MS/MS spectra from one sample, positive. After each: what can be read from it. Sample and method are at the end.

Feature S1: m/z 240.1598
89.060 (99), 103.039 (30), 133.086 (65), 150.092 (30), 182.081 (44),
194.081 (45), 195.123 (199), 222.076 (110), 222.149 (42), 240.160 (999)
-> Tentative composition C13H22NO3+. RT 1.1 min.

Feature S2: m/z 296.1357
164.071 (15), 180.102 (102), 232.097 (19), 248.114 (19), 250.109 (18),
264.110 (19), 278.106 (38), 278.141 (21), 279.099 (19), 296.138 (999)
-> Losses from the precursor: CH4O to 264.110. RT 1.1 min.

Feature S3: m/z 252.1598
83.049 (33) C5H7O+, 111.044 (121) C6H7O2+, 124.076 (257) C7H10NO+, 192.101 (25), 192.138 (26) C12H18NO+ loss of C2H4O2,
206.117 (40) C12H16NO2+ loss of C2H6O, 234.076 (57), 234.113 (178), 234.147 (25), 252.159 (999) C14H22NO3+ (precursor)
-> Tentative composition C14H22NO3+. (p = 0.69). RT 1.2 min.

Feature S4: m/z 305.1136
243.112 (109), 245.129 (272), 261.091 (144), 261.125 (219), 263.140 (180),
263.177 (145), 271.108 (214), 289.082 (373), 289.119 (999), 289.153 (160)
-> Tentative composition C15H17N2O5+. RT 1.2 min.

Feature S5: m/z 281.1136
120.081 (137) C8H10N+, 217.100 (59), 219.114 (59) C12H15N2O2+ loss of CH2O3, 235.109 (88) C12H15N2O3+ loss of CH2O2, 245.093 (100) C13H13N2O3+ loss of 2 H2O,
245.129 (113), 263.103 (315) C13H15N2O4+ loss of H2O, 263.140 (217), 264.088 (63) C13H14NO5+ loss of NH3, 281.115 (999) C13H17N2O5+ (precursor)
-> Ion C13H17N2O5+, likely [M+H]+ of C13H16N2O5; structure open. (p = 0.87). RT 1.2 min.

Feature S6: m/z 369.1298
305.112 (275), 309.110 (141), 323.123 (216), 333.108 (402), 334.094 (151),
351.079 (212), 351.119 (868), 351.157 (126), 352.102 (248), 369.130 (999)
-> Tentative composition C16H21N2O8+. A better scan would help confirm this. RT 1.2 min.

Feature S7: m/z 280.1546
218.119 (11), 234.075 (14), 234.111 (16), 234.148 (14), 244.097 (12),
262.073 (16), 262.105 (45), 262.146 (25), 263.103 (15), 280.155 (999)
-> Tentative composition C15H22NO4+. A better scan would help confirm this. RT 1.3 min.

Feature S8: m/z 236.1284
88.076 (15) C4H10NO+, 124.076 (19) C7H10NO+, 146.081 (21) C6H12NO3+ loss of C7H6, 176.107 (22) C11H14NO+ loss of C2H4O2, 190.086 (17) C11H12NO2+ loss of C2H6O,
190.122 (16) C12H16NO+ loss of CH2O2, 192.101 (15), 218.082 (26), 218.118 (50) C13H16NO2+ loss of H2O, 236.128 (999) C13H18NO3+ (precursor)
-> Ion C13H18NO3+, likely [M+H]+ of C13H17NO3; structure open. (p = 0.72). RT 1.4 min.

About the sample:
Source given for the study: environmental samples
Acquired on: Q Exactive
Preparation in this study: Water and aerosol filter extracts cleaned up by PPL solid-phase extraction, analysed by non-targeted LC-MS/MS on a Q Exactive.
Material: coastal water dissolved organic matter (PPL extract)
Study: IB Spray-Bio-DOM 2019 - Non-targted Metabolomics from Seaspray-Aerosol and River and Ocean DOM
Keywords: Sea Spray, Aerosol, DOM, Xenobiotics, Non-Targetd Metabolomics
